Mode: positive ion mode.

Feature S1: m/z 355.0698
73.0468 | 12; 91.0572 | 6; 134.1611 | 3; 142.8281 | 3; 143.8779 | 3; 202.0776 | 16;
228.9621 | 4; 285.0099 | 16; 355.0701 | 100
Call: Likely siloxane background ion. RT 29.2 min. CE 23.

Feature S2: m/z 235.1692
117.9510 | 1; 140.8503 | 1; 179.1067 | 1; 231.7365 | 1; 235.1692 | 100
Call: Ion formula probably C15H23O2+. RT 29.2 min. CE 23.

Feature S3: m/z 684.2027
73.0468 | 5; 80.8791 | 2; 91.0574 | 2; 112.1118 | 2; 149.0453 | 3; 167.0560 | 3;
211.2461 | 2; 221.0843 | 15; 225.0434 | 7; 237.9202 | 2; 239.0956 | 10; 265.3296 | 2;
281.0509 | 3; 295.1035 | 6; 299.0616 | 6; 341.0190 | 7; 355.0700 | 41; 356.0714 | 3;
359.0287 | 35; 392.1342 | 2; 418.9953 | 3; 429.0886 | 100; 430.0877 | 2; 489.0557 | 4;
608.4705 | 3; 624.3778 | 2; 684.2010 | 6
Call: Likely siloxane background ion. RT 29.2 min. CE 23.

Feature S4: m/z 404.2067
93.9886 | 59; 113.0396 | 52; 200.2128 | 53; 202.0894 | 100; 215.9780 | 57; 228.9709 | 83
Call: Ion formula probably C22H30NO6+. Another ion of the same compound would help confirm this. Much of the strong signal is not assigned to this ion. RT 29.1 min. CE 23.

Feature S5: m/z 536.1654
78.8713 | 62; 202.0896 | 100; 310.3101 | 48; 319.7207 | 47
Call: Likely siloxane background ion. A better scan would help confirm this. RT 29.1 min. CE 23.

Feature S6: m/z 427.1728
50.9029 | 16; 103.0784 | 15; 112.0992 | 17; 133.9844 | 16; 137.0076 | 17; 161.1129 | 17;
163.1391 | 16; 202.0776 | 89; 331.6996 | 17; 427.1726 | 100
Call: Ion formula probably C22H28NaO7+. Another ion of the same compound would help confirm this. RT 29.2 min. CE 23.
Fragment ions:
137.0076 C3H5O6+
202.0776 C16H10+•
427.1726 C22H28NaO7+ precursor

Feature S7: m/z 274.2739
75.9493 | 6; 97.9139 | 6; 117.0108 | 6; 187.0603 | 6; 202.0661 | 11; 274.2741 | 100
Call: Ion formula probably C16H36NO2+. RT 29.1 min. CE 23.

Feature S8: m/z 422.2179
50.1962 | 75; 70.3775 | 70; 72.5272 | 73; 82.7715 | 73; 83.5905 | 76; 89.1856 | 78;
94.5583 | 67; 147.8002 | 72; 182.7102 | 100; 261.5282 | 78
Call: Ion formula probably C22H32NO7+. A better scan would help confirm this. Much of the strong signal is not assigned to this ion. RT 29.0 min. CE 23.

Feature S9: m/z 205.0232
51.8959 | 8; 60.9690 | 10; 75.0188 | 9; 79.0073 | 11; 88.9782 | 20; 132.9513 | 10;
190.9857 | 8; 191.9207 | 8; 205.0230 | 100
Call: Likely inorganic or metal-containing ion. The spectrum may be mixed. RT 29.0 min. CE 23.

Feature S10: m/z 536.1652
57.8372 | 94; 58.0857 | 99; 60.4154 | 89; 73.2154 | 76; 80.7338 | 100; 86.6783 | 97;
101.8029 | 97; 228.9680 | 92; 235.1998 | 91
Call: Likely siloxane background ion. A better scan would help confirm this. RT 29.2 min. CE 23.

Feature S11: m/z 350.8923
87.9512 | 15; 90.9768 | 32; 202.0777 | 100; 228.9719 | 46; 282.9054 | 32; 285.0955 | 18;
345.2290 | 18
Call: Likely inorganic or metal-containing ion. A better scan would help confirm this. RT 29.2 min. CE 23.

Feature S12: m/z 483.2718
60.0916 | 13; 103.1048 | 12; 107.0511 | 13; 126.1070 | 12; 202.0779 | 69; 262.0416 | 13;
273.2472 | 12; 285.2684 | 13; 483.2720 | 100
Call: Formula candidates: C22H44O9P+ (36% of fragment height). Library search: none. RT 29.2 min. CE 23.

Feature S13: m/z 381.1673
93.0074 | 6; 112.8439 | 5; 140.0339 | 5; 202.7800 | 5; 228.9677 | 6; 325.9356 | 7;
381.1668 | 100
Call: Ion formula probably C21H26NaO5+. Another ion of the same compound would help confirm this. RT 29.0 min. CE 23.

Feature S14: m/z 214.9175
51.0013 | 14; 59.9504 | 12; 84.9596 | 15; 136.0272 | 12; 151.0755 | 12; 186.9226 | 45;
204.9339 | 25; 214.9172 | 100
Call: Likely inorganic or metal-containing ion. RT 29.1 min. CE 23.

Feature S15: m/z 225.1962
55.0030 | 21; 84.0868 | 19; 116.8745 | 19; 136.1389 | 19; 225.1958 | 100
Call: Ion formula probably C13H25N2O+. The spectrum may be mixed. RT 29.0 min. CE 23.

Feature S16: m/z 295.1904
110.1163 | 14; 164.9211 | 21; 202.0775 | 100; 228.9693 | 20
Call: Ion formula probably C17H27O4+. Much of the strong signal is not assigned to this ion. RT 29.2 min. CE 23.

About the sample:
Species: Homo sapiens
MS platform: Thermo Orbitrap Exploris 240
Material: cultured fibroblast cells
Treatment: mock infection
Strain: HFF-hTERT fibroblasts
Time: 72 hours post infection
Sample metadata: infection status: Uninfected
Title: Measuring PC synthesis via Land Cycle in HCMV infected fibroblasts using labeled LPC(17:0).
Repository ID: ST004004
